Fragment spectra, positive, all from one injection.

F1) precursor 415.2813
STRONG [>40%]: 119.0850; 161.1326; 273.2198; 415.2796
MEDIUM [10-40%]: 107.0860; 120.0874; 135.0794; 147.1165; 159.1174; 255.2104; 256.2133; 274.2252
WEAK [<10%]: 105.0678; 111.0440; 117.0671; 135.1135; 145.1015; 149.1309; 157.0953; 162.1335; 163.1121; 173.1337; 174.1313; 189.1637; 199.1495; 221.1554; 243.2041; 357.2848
Tentatively ChenoDeoxyCholic acid, CC(CCC(=O)O)C1CCC2C3C(O)CC4CC(O)CCC4(C)C3CCC12C or a related isomer (C24H40O4, [M+Na]+). Confidence 0.50. Observed at 8.4 min.
Possible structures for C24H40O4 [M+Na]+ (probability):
  Deoxycholic acid, CC(CCC(=O)O)C1CCC2C3CCC4CC(O)CCC4(C)C3CC(O)C12C: 8%
  CC(CCC(=O)O)C1CCC2C3CCC4CC(O)CCC4(C)C3C(O)CC12C: 6%
  Avideoxycholic acid, CC(CCC(=O)O)C1C(O)CC2C3CCC4CC(O)CCC4(C)C3CCC21C: 4%
  Isodeoxycholic acid, CC(CCC(=O)O)C1CCC2C3C(O)CC4CCCCC4(C)C3CC(O)C12C: 4%
  ChenoDeoxyCholic acid, CC(CCC(=O)O)C1CCC2C3C(O)CC4CC(O)CCC4(C)C3CCC12C: 3%
  none of these: 75%
Peaks:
  415.2796 C24H40NaO4+ (precursor)
  221.1554 C14H21O2+ (loss of C10H19NaO2)
  199.1495 C15H19+
  189.1637 C14H21+
  173.1337 C13H17+
  163.1121 C11H15O+
  161.1326 C12H17+
  159.1174 C12H15+
  147.1165 C11H15+
  145.1015 C11H13+
  119.0850 C9H11+
  111.0440 C6H7O2+
  107.0860 C8H11+

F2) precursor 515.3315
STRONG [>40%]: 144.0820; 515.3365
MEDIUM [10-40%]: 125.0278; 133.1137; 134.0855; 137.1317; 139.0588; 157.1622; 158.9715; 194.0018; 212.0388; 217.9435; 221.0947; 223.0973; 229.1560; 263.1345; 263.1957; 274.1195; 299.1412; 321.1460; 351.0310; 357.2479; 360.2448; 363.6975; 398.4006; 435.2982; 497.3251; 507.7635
Ion formula probably C29H48NaO6+. A better scan would help confirm this. Much of the strong signal is not assigned to this ion. Observed at 9.4 min.

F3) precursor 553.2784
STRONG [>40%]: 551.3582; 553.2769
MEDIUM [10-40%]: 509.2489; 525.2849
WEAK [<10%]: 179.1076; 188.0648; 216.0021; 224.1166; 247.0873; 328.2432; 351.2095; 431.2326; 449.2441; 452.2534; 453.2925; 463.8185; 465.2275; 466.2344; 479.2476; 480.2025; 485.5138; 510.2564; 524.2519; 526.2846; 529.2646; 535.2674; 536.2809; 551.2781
Neutral losses: H2O to 535.2674, CO to 525.2849. Observed at 10.3 min.

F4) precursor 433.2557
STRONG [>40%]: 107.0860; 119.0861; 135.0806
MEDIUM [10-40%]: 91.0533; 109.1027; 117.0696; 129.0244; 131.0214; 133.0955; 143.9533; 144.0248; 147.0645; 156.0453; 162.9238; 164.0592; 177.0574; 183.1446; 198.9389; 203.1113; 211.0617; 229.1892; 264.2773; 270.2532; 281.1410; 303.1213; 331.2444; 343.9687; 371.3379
Low-mass fragments fit 133.0955 C5H13N2O2+, 109.1027 C8H13+, 107.0860 C8H11+. Ranked ion formulas (unconfirmed): C20H37N2O8+ (71% of fragment height). Observed at 8.2 min.

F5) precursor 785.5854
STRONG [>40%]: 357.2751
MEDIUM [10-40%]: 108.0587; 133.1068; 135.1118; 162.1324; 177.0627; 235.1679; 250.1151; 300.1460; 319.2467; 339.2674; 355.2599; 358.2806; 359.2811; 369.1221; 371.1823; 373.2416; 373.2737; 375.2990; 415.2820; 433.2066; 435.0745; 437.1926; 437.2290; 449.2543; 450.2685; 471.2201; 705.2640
The ion is C48H81O8+. A better scan would help confirm this. Much of the strong signal is not assigned to this ion. Observed at 8.5 min.

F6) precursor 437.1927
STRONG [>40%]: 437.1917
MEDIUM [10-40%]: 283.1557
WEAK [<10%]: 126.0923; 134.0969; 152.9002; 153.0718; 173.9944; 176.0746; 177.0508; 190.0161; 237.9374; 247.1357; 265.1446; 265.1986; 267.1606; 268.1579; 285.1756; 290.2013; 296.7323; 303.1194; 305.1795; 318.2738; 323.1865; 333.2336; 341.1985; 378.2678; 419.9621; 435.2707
Ion formula probably C24H30NaO6+. Another ion of the same compound would help confirm this. Observed at 8.0 min.

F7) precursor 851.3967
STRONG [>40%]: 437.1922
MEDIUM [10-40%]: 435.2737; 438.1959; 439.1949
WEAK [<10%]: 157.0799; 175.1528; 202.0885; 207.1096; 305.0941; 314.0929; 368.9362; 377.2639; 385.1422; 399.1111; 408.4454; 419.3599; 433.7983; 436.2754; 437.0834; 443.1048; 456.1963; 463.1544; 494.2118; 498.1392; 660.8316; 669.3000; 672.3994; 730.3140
Ion formula probably C48H60NaO12+. A better scan would help confirm this. Confidence 0.77. Observed at 8.6 min.

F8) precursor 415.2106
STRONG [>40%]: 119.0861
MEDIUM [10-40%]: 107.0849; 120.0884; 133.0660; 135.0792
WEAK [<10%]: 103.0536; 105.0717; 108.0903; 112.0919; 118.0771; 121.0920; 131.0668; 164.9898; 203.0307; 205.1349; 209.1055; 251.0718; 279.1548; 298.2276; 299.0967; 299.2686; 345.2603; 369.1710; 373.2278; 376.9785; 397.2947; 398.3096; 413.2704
C24H31O6+; most likely C24H30O6 as [M+H]+. No structure assigned. Confidence 0.77. Observed at 8.7 min.
Peaks:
  369.1710 C22H25O5+ (loss of C2H6O)
  135.0792 C9H11O+
  133.0660 C9H9O+
  119.0861 C9H11+
  107.0849 C8H11+
  103.0536 C8H7+

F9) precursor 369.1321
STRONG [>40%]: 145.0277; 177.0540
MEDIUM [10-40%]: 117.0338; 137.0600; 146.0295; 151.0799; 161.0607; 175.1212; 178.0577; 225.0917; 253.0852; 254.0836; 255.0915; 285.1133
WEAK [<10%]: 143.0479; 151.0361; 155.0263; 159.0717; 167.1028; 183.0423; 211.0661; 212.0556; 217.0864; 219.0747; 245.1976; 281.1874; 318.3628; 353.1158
Tentatively curcumin, COc1cc(C=CC(=O)CC(=O)C=Cc2ccc(O)c(OC)c2)ccc1O or a related isomer (C21H20O6, [M+H]+). Confidence 0.58. Observed at 9.0 min.
Peaks:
  285.1133 C17H17O4+ (loss of C4H4O2)
  253.0852 C16H13O3+ (loss of C5H8O3)
  225.0917 C15H13O2+ (loss of C6H8O4)
  217.0864 C13H13O3+ (loss of C8H8O3)
  183.0423 C12H7O2+ (loss of C9H14O4)
  177.0540 C10H9O3+ (loss of C11H12O3)
  161.0607 C10H9O2+
  145.0277 C9H5O2+
  143.0479 C10H7O+
  137.0600 C8H9O2+
  117.0338 C8H5O+

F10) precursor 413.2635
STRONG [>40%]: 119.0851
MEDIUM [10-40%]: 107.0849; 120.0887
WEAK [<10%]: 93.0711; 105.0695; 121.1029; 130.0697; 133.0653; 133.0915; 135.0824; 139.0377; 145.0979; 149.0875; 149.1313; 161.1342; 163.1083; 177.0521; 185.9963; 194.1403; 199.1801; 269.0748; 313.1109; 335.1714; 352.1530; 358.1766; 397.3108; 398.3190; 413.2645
C24H38NaO4+; most likely C24H38O4 as [M+Na]+. No structure assigned. A better scan would help confirm this. Confidence 0.72. Observed at 8.6 min.
Possible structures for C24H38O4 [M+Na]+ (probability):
  CC(CCC(=O)O)C1CCC2C3CC(=O)C4CC(O)CCC4(C)C3CCC12C: 18%
  7alpha-hydroxy-3-oxo-5beta-cholan-24-oate, CC(CCC(=O)O)C1CCC2C3C(O)CC4CC(=O)CCC4(C)C3CCC12C: 10%
  12alpha-hydroxy-3-oxo-5beta-cholan-24-oate, CC(CCC(=O)O)C1CCC2C3CCC4CC(=O)CCC4(C)C3CC(O)C12C: 10%
  none of these: 62%
Peaks:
  413.2645 C24H38NaO4+ (precursor)
  133.0653 C9H9O+
  119.0851 C9H11+
  107.0849 C8H11+

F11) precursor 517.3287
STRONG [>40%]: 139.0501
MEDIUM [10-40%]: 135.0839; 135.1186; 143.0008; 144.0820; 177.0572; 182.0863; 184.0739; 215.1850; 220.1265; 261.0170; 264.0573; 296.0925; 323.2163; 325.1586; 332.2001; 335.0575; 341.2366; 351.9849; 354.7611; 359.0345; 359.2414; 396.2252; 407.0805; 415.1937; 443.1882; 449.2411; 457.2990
Ranked ion formulas (unconfirmed): C26H49N2O6S+ (68% of fragment height). Observed at 8.6 min.

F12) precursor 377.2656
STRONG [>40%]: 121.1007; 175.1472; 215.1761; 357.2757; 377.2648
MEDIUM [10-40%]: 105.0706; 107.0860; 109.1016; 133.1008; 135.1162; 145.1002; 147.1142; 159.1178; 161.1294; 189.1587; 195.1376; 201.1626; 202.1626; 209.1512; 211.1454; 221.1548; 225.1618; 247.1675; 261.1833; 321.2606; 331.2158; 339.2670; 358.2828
Ion formula probably C23H37O4+. A better scan would help confirm this. Confidence 0.75. Observed at 8.4 min.
Peaks:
  377.2648 C23H37O4+ (precursor)
  261.1833 C17H25O2+ (loss of C6H12O2)
  247.1675 C16H23O2+ (loss of C7H14O2)
  221.1548 C14H21O2+ (loss of C9H16O2)
  209.1512 C13H21O2+ (loss of C10H16O2)
  201.1626 C15H21+ (loss of C8H16O4)
  195.1376 C12H19O2+ (loss of C11H18O2)
  175.1472 C13H19+
  159.1178 C12H15+
  145.1002 C11H13+
  135.1162 C10H15+
  133.1008 C10H13+
  121.1007 C9H13+
  109.1016 C8H13+
  107.0860 C8H11+
  105.0706 C8H9+

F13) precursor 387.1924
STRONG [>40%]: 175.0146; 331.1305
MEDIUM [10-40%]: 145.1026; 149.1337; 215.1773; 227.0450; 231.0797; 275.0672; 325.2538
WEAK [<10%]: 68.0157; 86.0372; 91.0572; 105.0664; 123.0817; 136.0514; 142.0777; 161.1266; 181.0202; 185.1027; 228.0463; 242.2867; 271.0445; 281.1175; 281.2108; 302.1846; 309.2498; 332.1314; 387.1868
C21H27N2O5+; most likely C21H26N2O5 as [M+H]+. No structure assigned. Confidence 0.76. Observed at 7.9 min.
Peaks:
  387.1868 C21H27N2O5+ (precursor)
  331.1305 C17H19N2O5+ (loss of C4H8)
  281.1175 C18H17O3+ (loss of C3H10N2O2)
  275.0672 C13H11N2O5+ (loss of C8H16)
  227.0450 C12H7N2O3+ (loss of C9H20O2)
  161.1266 C7H17N2O2+
  149.1337 C11H17+
  145.1026 C11H13+
  123.0817 C8H11O+
  105.0664 C3H9N2O2+

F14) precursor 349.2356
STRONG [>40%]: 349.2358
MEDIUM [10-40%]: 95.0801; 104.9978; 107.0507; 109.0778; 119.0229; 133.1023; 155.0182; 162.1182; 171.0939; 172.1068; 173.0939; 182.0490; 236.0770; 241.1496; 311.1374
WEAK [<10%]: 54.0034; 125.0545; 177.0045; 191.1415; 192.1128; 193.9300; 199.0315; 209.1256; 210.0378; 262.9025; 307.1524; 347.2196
Ion formula probably C21H33O4+. A better scan would help confirm this. Observed at 9.1 min.

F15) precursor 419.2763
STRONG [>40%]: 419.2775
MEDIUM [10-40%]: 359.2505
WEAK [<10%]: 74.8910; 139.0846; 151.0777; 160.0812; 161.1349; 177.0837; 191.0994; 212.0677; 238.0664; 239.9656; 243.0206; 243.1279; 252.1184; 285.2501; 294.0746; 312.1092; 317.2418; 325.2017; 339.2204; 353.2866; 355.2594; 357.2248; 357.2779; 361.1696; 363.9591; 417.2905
Ion formula probably C25H39O5+. A better scan would help confirm this. Observed at 9.5 min.

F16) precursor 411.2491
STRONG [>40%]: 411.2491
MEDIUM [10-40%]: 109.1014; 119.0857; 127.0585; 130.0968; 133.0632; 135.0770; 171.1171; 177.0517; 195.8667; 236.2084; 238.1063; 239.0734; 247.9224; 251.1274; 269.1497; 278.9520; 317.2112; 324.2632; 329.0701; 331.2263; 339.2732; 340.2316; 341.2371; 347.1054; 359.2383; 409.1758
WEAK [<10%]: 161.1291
[M+Na]+ of C24H36O4; best candidate, uncertain: 3,12-Diketocholanic acid, CC(CCC(=O)O)C1CCC2C3CCC4CC(=O)CCC4(C)C3CC(=O)C12C. Likely class: Steroids and steroid derivatives. Another ion of the same compound would help confirm this. Confidence 0.62. Observed at 8.0 min.
Peaks:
  411.2491 C24H36NaO4+ (precursor)
  269.1497 C16H22NaO2+ (loss of C8H14O2)
  177.0517 C8H10NaO3+
  171.1171 C13H15+
  135.0770 C7H12NaO+
  119.0857 C9H11+
  109.1014 C8H13+

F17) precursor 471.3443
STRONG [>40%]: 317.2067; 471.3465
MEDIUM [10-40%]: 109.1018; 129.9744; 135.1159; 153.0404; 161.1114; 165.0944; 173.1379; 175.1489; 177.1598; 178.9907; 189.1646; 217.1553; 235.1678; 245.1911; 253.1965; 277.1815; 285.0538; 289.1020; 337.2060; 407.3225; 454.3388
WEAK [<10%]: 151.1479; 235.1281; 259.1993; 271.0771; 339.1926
The ion is C30H47O4+. Observed at 9.9 min.

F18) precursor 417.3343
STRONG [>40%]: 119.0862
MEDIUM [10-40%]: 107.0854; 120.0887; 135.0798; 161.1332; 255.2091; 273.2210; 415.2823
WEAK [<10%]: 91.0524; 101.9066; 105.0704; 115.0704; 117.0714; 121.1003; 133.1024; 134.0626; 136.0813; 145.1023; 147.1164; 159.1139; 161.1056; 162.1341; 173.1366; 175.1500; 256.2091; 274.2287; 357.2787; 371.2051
Likely Tigogenin, CC1CCC2(OC1)OC1CC3C4CCC5CC(O)CCC5(C)C4CCC3(C)C1C2C or a close isomer (C27H44O3, [M+H]+). Confidence 0.77. Observed at 8.4 min.
Possible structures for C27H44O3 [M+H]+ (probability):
  Tigogenin, CC1CCC2(OC1)OC1CC3C4CCC5CC(O)CCC5(C)C4CCC3(C)C1C2C: 26%
  CC1=C(CCC(C)CO)OC2CC3C4CCC5CC(O)CCC5(C)C4CCC3(C)C12: 13%
  CC1CCC2(OC1)OC1CC3C4CCC5CCCCC5(C)C4CC(O)C3(C)C1C2C: 11%
  CC1CCC2(OC1)OC1CC3C4CCC5CCC(O)CC5(C)C4CCC3(C)C1C2C: 9%
  CC1COC2(CC3C(CC4C5CCC6CC(O)CCC6(C)C5CCC34C)O2)C(C)C1: 8%
  none of these: 33%
Peaks:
  273.2210 C19H29O+ (loss of C8H16O2)
  255.2091 C19H27+ (loss of C8H18O3)
  161.1332 C12H17+
  147.1164 C11H15+
  145.1023 C11H13+
  135.0798 C9H11O+
  121.1003 C9H13+
  119.0862 C9H11+
  107.0854 C8H11+
  105.0704 C8H9+
  91.0524 C7H7+

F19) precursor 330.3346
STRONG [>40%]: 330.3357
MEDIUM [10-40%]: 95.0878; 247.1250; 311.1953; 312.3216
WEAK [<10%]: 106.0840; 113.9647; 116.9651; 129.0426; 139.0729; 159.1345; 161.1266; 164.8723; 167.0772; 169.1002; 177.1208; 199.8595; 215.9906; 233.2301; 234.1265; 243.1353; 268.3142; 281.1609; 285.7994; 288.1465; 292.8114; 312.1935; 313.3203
Ion formula probably C20H44NO2+. A better scan would help confirm this. Observed at 8.9 min.

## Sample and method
Organism: Homo sapiens
Instrument: maXis
Study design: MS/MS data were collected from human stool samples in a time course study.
Method: maXis instrument, MS/MS
Material: stool
Project: Human Stool Study from Human Stool
